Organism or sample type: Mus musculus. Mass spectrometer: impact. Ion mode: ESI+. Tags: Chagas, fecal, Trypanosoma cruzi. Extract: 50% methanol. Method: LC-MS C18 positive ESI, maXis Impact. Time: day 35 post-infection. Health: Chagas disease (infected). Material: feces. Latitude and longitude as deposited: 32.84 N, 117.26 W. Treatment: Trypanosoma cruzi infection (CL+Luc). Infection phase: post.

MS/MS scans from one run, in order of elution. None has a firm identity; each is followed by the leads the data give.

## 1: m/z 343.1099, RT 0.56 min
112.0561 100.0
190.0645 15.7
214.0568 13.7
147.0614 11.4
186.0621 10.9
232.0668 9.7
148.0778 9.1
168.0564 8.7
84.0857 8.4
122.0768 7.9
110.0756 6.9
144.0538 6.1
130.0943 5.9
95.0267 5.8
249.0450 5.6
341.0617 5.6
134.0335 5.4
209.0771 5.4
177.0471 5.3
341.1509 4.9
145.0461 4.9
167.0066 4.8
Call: Composition C13H19N4O5S+; not identified further. This scan alone may not settle the call.

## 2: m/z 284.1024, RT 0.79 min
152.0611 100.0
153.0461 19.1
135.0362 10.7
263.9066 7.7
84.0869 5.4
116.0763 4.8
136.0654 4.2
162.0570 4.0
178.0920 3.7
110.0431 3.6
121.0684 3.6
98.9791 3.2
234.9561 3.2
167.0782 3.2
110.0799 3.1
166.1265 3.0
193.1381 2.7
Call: Ion formula probably C10H14N5O5+. This scan alone may not settle the call. Some main peaks are unassigned, so the spectrum may be mixed.

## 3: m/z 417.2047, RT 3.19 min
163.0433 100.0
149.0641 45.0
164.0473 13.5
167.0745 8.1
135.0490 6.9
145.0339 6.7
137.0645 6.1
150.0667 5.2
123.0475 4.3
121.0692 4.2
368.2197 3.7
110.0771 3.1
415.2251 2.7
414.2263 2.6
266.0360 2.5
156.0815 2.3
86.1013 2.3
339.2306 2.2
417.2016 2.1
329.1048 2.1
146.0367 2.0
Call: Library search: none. Formula candidates: C19H33N2O6S+ 0.14.

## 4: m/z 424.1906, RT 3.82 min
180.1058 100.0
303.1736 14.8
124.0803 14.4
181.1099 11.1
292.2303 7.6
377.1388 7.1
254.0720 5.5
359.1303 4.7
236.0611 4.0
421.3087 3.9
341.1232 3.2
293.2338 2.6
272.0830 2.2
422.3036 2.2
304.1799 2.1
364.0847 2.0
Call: Ion formula probably C21H27N3NaO5+. This ion alone may not settle the call. Some main peaks are unassigned, so the spectrum may be mixed.

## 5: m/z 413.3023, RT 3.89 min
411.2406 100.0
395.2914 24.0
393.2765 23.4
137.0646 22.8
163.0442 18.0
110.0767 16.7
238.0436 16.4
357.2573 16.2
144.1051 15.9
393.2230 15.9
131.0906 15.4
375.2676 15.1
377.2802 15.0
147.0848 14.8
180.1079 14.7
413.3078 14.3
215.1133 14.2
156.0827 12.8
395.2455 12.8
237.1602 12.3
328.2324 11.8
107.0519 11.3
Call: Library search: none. No confident formula. Mass differences fit H2O to 395.2914, 2 H2O to 377.2802. Small ions: 156.0827 C11H10N+.

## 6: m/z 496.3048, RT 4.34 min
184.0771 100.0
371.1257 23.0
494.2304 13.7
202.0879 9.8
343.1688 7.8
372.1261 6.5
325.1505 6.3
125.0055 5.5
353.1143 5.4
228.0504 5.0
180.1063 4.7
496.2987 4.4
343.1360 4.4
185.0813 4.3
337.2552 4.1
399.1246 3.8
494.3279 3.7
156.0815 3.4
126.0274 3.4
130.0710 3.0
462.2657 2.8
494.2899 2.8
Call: Ion formula probably C23H47NO8P+. The call may need more than this one scan. Estimated probability 0.51.
Peak assignments: m/z 184.0771 C12H10NO+; m/z 202.0879 C12H12NO2+

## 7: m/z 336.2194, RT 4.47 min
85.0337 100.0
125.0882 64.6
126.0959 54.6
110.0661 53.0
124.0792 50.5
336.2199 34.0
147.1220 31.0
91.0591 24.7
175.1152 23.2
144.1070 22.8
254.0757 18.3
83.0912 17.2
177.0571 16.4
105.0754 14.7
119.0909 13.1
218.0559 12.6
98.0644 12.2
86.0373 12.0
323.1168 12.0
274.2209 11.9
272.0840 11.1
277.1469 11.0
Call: Ion formula probably C19H30NO4+. Some main peaks are unassigned, so the spectrum may be mixed.

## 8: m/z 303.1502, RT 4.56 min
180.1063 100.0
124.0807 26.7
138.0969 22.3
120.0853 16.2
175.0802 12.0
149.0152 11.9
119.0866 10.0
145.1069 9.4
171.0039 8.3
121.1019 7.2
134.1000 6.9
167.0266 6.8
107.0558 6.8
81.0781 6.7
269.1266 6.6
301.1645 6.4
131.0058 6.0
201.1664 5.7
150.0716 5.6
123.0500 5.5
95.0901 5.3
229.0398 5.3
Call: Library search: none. No confident formula. Small ions: 121.1019 C9H13+, 119.0866 C9H11+.

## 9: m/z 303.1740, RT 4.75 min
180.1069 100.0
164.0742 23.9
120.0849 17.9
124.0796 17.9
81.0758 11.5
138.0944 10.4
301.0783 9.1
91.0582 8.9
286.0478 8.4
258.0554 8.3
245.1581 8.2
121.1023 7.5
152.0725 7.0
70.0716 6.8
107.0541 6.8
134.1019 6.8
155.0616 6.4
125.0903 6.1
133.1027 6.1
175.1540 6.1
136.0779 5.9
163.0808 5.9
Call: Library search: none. Formula candidates: C14H27N2O3S+ 0.18. Small ions: 152.0725 C8H10NO2+, 133.1027 C10H13+, 121.1023 C9H13+.

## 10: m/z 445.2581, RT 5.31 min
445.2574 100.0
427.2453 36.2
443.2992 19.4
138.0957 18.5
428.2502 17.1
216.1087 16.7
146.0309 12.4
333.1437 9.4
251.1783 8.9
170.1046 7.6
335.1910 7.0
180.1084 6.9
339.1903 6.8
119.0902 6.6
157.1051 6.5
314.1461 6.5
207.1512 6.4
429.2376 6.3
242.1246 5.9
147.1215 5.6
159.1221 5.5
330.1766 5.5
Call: Composition C24H38NaO6+; not identified further. This ion alone may not settle the call.

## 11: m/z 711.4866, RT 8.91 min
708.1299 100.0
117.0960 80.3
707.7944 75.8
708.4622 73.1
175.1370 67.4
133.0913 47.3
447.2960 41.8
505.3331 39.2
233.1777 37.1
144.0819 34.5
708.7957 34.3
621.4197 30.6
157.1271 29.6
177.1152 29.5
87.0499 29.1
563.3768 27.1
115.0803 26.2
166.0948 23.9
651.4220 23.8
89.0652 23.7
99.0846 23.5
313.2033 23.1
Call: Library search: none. No confident formula. Small ions: 144.0819 C10H10N+.

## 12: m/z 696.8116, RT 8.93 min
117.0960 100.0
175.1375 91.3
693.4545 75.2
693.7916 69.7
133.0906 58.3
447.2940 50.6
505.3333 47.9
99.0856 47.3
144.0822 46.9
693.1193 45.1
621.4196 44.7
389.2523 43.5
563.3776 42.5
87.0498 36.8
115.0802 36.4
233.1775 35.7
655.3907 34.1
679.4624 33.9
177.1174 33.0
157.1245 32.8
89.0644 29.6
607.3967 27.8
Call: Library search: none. No confident formula. Small ions: 157.1245 C9H17O2+, 144.0822 C10H10N+.
